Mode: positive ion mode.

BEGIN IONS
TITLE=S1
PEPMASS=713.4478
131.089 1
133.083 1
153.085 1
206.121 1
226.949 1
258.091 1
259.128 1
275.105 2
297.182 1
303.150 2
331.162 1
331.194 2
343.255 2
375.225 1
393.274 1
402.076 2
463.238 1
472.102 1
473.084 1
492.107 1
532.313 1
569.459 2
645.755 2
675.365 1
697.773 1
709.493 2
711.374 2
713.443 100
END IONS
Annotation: The ion is C36H66NaO12+. This ion alone may not settle the call. It comes off at 323 s.

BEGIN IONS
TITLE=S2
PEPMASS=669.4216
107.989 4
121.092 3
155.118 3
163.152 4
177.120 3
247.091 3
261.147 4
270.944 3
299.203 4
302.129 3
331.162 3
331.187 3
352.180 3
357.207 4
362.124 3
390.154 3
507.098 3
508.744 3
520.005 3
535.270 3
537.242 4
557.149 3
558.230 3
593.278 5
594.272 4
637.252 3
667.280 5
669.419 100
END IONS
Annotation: The ion is C34H62NaO11+. This ion alone may not settle the call. It comes off at 323 s.

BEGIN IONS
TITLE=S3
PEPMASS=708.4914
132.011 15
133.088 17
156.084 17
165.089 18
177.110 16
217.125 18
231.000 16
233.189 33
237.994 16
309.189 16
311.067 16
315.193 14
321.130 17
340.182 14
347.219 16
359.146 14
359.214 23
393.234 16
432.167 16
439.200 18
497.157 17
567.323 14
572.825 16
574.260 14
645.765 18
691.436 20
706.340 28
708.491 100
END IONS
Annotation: Best ion formula, uncertain: C36H70NO12+. This ion alone may not settle the call. Estimated probability 0.72. It comes off at 325 s.

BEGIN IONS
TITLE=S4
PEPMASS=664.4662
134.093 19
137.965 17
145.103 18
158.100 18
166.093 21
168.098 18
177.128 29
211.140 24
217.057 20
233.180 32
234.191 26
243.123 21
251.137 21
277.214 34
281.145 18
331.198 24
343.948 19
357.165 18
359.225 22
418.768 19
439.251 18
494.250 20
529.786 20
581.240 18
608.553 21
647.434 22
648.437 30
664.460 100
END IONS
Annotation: Mass differences fit NH3 to 647.434. Best ion formula, uncertain: C34H66NO11+. This ion alone may not settle the call. Estimated probability 0.56. It comes off at 326 s.

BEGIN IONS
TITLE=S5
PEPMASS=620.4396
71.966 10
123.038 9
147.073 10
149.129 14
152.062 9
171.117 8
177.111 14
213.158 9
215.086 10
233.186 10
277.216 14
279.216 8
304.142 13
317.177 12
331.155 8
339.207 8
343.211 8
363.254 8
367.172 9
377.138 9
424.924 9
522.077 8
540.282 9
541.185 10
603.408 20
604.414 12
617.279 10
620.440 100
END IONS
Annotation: Mass differences fit NH3 to 603.408. The ion is C32H62NO10+. A better scan would help confirm this. It comes off at 328 s.

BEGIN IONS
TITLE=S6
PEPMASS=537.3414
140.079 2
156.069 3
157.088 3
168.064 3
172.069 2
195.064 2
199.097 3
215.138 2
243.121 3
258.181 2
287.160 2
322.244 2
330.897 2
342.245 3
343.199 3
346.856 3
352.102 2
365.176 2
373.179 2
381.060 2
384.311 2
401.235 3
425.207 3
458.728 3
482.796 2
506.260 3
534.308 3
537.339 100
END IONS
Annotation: Best ion formula, uncertain: C28H50NaO8+. A better scan would help confirm this. It comes off at 329 s.

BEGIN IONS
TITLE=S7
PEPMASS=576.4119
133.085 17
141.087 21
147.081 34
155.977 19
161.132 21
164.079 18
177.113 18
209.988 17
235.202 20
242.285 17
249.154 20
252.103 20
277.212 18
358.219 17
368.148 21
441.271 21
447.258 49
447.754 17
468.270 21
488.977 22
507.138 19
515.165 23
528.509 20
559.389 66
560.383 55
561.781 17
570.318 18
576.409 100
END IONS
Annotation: Mass differences fit NH3 to 559.389. The ion is C30H58NO9+. A better scan would help confirm this. Estimated probability 0.95. It comes off at 329 s.

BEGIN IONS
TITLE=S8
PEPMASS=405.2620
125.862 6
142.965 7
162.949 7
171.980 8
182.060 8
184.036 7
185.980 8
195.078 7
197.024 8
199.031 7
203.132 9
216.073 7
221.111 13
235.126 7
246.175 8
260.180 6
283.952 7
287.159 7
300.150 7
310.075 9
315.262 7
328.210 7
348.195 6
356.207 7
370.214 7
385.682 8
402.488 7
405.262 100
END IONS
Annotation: The ion is C22H38NaO5+. A better scan would help confirm this. It comes off at 333 s.

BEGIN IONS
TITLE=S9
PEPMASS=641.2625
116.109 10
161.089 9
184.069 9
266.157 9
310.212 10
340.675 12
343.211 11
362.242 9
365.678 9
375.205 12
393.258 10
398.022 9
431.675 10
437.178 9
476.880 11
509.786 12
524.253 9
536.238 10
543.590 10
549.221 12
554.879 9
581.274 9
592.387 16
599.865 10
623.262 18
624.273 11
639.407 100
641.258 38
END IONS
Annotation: Best ion formula, uncertain: C33H43KN2NaO7+. This ion alone may not settle the call. Much of the strong signal is not assigned to this ion. It comes off at 369 s.

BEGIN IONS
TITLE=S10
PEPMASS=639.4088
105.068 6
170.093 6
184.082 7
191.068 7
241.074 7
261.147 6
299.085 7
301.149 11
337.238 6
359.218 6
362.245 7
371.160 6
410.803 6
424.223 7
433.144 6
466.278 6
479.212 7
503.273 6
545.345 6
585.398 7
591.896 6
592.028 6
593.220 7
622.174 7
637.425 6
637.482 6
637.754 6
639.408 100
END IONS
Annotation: Best ion formula, uncertain: C33H60NaO10+. This ion alone may not settle the call. It comes off at 373 s.

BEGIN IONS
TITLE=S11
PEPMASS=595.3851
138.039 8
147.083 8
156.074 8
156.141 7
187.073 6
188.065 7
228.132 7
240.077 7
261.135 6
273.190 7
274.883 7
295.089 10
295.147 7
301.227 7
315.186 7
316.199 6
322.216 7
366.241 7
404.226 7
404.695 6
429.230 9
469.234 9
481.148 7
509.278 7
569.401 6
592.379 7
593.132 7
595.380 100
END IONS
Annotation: Best ion formula, uncertain: C31H56NaO9+. This ion alone may not settle the call. It comes off at 376 s.

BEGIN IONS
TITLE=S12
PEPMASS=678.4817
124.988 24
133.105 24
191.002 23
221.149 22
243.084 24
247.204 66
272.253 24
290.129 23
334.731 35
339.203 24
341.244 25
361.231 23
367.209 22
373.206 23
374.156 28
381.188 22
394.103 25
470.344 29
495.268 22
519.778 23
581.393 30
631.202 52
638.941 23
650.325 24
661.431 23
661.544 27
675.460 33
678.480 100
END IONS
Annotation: Best ion formula, uncertain: C35H68NO11+. A better scan would help confirm this. Estimated probability 0.72. It comes off at 376 s.

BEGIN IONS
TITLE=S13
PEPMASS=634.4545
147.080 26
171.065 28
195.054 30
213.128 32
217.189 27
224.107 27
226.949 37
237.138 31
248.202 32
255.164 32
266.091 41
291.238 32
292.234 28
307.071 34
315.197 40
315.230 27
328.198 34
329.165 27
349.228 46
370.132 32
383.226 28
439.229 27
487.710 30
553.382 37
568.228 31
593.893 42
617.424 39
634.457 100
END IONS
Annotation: Mass differences fit NH3 to 617.424. Best ion formula, uncertain: C33H64NO10+. A better scan would help confirm this. It comes off at 379 s.

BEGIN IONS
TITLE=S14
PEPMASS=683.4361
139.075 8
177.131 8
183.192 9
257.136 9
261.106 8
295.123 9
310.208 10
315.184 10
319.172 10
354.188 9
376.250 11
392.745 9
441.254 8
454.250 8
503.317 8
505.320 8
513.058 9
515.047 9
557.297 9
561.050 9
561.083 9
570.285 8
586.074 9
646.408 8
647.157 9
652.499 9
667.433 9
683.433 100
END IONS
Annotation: Best ion formula, uncertain: C35H64NaO11+. This ion alone may not settle the call. It comes off at 385 s.

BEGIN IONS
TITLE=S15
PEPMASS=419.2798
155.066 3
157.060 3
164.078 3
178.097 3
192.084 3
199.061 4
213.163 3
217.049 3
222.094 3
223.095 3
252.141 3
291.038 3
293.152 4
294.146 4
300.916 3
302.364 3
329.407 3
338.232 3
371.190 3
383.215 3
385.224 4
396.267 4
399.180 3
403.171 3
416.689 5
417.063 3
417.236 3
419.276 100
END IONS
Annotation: Best ion formula, uncertain: C23H40NaO5+. This ion alone may not settle the call. It comes off at 388 s.

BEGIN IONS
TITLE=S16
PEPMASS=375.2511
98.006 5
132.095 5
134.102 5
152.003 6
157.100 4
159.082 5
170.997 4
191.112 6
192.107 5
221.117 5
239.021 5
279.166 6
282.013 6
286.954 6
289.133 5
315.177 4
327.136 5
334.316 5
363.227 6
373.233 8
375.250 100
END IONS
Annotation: Best ion formula, uncertain: C21H36NaO4+. This ion alone may not settle the call. It comes off at 388 s.

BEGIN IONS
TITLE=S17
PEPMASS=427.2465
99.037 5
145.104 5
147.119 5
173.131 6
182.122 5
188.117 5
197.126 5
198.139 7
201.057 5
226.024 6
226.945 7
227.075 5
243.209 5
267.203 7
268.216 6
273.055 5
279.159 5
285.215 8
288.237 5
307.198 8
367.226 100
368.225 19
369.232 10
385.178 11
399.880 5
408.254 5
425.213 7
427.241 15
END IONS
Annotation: Mass differences fit C2H4O2 to 367.226. C24H36NaO5+; most likely C24H36O5 as [M+Na]+. No structure assigned. A better scan would help confirm this. Estimated probability 0.88. It comes off at 392 s.

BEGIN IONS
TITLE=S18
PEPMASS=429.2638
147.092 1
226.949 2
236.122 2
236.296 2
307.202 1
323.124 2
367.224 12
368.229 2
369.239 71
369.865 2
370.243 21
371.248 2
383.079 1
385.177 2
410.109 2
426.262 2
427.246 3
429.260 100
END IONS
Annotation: Mass differences fit C2H4O2 to 369.239. C24H38NaO5+; most likely C24H38O5 as [M+Na]+. No structure assigned. Estimated probability 0.90. It comes off at 397 s.

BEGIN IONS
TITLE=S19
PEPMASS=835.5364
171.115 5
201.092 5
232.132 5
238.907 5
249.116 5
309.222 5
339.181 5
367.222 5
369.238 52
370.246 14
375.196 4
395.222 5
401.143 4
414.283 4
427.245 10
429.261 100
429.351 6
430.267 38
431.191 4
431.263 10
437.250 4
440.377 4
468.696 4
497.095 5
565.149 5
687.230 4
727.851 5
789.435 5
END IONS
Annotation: Main product ions: 367.222 C22H32NaO3+, 201.092 C13H13O2+. Best ion formula, uncertain: C48H76NaO10+. Estimated probability 0.81. It comes off at 397 s.

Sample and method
Sample origin: Cyanobacteria
MS platform: maXis
Preparation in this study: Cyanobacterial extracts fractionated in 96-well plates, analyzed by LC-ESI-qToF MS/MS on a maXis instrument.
Method: LC-ESI-qToF MS/MS, maXis
Dataset: Cyanobacteria
Accession: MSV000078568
